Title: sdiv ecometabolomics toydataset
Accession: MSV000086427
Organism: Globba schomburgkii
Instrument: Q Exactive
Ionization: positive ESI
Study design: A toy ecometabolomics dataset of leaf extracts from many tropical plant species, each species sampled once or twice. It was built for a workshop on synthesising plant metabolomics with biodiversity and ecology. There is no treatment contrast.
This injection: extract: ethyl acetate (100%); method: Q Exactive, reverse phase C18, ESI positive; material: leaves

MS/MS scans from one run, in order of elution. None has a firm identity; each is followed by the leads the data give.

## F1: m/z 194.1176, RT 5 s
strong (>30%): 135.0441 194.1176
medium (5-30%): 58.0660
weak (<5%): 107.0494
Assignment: [M]+ of C11H16NO2; a weak lead is (4-carboxyphenyl)methyl-trimethylazanium, C[N+](C)(C)Cc1ccc(C(=O)O)cc1 or something close to it.
Peak assignments: 58.0660: C3H8N+; 107.0494: C7H7O+ (loss of C4H9NO); 135.0441: C8H7O2+ (loss of C3H9N); 194.1176: C11H16NO2+ (precursor)
Possible structures for C11H16NO2 [M]+ (probability): 0.35 (4-carboxyphenyl)methyl-trimethylazanium, C[N+](C)(C)Cc1ccc(C(=O)O)cc1; 0.06 (3-carboxyphenyl)methyl-trimethylazanium, C[N+](C)(C)Cc1cccc(C(=O)O)c1; 0.59 not listed

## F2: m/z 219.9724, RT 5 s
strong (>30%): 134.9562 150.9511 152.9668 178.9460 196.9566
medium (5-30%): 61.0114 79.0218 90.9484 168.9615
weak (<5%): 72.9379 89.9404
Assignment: Likely inorganic or metal-containing ion.

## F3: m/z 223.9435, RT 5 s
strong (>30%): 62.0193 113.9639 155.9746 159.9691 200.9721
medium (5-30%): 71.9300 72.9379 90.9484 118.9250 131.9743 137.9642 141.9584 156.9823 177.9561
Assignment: Likely inorganic or metal-containing ion.

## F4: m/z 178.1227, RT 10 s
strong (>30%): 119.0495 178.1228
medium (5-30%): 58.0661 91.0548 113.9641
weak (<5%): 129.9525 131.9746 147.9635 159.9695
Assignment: Neutral losses: C3H9N to 119.0495. Candidate ion formulas, none certain: C11H16NO+ 0.65. Top candidate: [M+H]+ of C11H15NO. Assuming C11H16NO+: peaks explained: 119.0495 C8H7O+, 91.0548 C7H7+, 58.0661 C3H8N+.

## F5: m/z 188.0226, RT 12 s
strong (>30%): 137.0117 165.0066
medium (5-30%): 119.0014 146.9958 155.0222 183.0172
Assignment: Likely calcium adduct ion: CaC5H10NO4+.

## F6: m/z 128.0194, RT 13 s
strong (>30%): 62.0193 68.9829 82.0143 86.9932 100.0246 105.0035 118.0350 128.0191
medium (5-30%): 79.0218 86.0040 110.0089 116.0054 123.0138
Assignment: Likely magnesium adduct ion: MgC3H6NO3+.

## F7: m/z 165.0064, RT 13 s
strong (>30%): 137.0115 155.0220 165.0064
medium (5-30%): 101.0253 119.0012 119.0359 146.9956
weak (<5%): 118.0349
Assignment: Likely calcium adduct ion: CaC3H9O5+.

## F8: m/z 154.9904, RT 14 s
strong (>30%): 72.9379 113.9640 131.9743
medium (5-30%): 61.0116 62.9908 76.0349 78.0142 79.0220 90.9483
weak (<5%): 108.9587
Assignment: Likely inorganic or metal-containing ion.

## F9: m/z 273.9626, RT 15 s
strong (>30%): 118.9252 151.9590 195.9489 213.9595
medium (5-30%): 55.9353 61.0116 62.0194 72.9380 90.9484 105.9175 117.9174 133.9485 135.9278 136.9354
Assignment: Likely inorganic or metal-containing ion.

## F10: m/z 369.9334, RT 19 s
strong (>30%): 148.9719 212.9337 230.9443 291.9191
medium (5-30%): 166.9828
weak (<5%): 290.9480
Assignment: Likely inorganic or metal-containing ion.

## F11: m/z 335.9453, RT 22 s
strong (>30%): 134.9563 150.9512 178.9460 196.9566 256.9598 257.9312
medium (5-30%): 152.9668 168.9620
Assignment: Likely inorganic or metal-containing ion.

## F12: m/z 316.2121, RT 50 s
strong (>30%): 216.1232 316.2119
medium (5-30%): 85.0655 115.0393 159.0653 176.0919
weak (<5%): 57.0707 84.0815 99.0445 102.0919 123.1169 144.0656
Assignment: [M+H]+ of C16H29NO5; best candidate, uncertain: COC(=O)CCC(=O)OCCN1C(C)(C)CC(O)CC1(C)C.
Peak assignments: 57.0707: C4H9+; 84.0815: C5H10N+; 85.0655: C5H9O+; 99.0445: C5H7O2+; 102.0919: C5H12NO+; 115.0393: C5H7O3+; 123.1169: C9H15+; 144.0656: C6H10NO3+; 159.0653: C7H11O4+; 176.0919: C7H14NO4+; 216.1232: C10H18NO4+; 316.2119: C16H30NO5+ (precursor)
Possible structures for C16H29NO5 [M+H]+ (probability): 0.66 COC(=O)CCC(=O)OCCN1C(C)(C)CC(O)CC1(C)C; 0.06 C=C(CC(=O)OC)OOCCN1C(C)(C)CC(O)CC1(C)C; 0.03 COC(=O)CCC(=O)OCCN1C(C)(C)CCC(O)C1(C)C; 0.25 not listed

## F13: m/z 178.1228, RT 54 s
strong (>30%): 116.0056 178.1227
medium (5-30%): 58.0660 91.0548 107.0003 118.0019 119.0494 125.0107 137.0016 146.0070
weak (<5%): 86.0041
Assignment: Ion formula probably C11H16NO+. This ion alone may not settle the call. Much of the strong signal is not assigned to this ion.

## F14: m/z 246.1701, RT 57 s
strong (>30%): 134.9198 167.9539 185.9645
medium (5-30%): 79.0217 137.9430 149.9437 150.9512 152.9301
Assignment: Ion formula probably C12H24NO4+. Much of the strong signal is not assigned to this ion.

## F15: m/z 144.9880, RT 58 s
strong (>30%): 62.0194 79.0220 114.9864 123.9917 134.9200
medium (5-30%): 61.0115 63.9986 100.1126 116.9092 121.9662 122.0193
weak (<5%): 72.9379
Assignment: Likely inorganic or metal-containing ion. A better scan would help confirm this.

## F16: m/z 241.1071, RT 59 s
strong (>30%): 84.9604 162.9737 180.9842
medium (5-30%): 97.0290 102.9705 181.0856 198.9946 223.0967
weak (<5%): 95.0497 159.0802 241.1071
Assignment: Likely inorganic or metal-containing ion.

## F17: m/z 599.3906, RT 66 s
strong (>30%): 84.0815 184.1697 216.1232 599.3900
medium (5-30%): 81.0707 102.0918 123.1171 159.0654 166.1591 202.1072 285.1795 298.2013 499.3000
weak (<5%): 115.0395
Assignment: Ion formula probably C31H55N2O9+.
Peak assignments: 81.0707: C6H9+; 84.0815: C5H10N+; 102.0918: C5H12NO+; 115.0395: C5H7O3+; 123.1171: C9H15+; 159.0654: C7H11O4+; 166.1591: C11H20N+; 184.1697: C11H22NO+; 202.1072: C9H16NO4+; 216.1232: C10H18NO4+; 285.1795: C14H25N2O4+; 298.2013: C16H28NO4+; 499.3000: C25H43N2O8+; 599.3900: C31H55N2O9+ (precursor)

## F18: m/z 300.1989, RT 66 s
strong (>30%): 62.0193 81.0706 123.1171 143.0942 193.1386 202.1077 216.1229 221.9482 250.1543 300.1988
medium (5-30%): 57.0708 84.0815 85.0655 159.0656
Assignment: Fragments with one fitting formula: 123.1171 C9H15+, 84.0815 C5H10N+, 81.0706 C6H9+, 57.0708 C4H9+. Possible markers: 84.0815 (lysine or pipecolate immonium).

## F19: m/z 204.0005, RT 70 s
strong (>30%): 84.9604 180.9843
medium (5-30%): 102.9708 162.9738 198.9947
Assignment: Likely inorganic or metal-containing ion.

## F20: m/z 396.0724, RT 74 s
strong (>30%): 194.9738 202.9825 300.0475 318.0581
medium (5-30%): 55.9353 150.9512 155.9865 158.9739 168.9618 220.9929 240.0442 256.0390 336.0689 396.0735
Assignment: Candidate ion formulas, none certain: C15H19NNaO8S+ 0.15.

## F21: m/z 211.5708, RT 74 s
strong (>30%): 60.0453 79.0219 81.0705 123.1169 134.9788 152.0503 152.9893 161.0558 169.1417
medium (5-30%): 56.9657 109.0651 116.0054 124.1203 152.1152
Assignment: Unknown.

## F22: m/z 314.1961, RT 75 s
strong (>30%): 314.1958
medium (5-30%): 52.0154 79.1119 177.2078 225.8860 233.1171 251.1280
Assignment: Ion formula probably C16H28NO5+.
Peak assignments: 233.1171: C14H17O3+ (loss of C2H11NO2); 251.1280: C14H19O4+ (loss of C2H9NO); 314.1958: C16H28NO5+ (precursor)

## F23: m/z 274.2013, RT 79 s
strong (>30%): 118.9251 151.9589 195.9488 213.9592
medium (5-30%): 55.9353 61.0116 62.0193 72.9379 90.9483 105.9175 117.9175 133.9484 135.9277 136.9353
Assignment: Likely inorganic or metal-containing ion.

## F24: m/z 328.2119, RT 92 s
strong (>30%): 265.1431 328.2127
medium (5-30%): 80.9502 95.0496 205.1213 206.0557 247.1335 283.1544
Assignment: Neutral losses: C2H7N to 283.1544. Candidate ion formulas, none certain: C17H30NO5+ 0.64. Assuming C17H30NO5+: fragments: 283.1544 C15H23O5+, 265.1431 C15H21O4+, 247.1335 C15H19O3+, 95.0496 C6H7O+.

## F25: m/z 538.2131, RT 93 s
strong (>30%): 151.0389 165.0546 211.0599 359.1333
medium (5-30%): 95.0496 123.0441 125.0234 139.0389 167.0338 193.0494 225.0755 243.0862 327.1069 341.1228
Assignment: [M+NH4]+ of C22H32O14; a weak lead is COC(=O)C1=COC(OC2OC(CO)C(O)C(O)C2O)C2C(C)OC(=O)C(C)(O)C(C)OC(=O)CC12 or something close to it.
Peak assignments: 95.0496: C6H7O+; 123.0441: C7H7O2+; 125.0234: C6H5O3+; 139.0389: C7H7O3+; 151.0389: C8H7O3+; 165.0546: C9H9O3+; 167.0338: C8H7O4+; 193.0494: C10H9O4+; 211.0599: C10H11O5+; 225.0755: C11H13O5+; 243.0862: C11H15O6+; 327.1069: C15H19O8+; 341.1228: C16H21O8+; 359.1333: C16H23O9+
Possible structures for C22H32O14 [M+NH4]+ (probability): 0.15 COC(=O)C1=COC(OC2OC(CO)C(O)C(O)C2O)C2C(C)OC(=O)C(C)(O)C(C)OC(=O)CC12; 0.85 not listed

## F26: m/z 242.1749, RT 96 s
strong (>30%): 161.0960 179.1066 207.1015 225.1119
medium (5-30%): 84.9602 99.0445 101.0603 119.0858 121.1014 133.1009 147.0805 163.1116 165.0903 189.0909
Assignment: Ion formula probably C13H24NO3+. Much of the strong signal is not assigned to this ion.

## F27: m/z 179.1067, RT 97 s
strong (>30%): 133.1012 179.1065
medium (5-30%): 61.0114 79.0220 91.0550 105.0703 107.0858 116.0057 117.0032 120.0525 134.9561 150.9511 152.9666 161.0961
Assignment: Likely formula C11H14O2 ([M+H]+, ion C11H15O2+).

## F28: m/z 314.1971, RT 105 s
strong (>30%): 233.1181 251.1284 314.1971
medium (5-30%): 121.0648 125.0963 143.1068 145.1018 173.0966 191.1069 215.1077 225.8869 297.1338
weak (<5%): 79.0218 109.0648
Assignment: Ion formula probably C16H28NO5+.
Peak assignments: 109.0648: C7H9O+; 121.0648: C8H9O+; 125.0963: C8H13O+; 143.1068: C8H15O2+; 145.1018: C11H13+; 215.1077: C14H15O2+ (loss of C2H13NO3); 233.1181: C14H17O3+ (loss of C2H11NO2); 251.1284: C14H19O4+ (loss of C2H9NO); 314.1971: C16H28NO5+ (precursor)

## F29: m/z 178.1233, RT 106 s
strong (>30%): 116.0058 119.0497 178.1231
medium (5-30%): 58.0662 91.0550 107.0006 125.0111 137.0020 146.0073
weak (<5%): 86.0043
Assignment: Likely formula C11H16NO ([M]+, ion C11H16NO+).
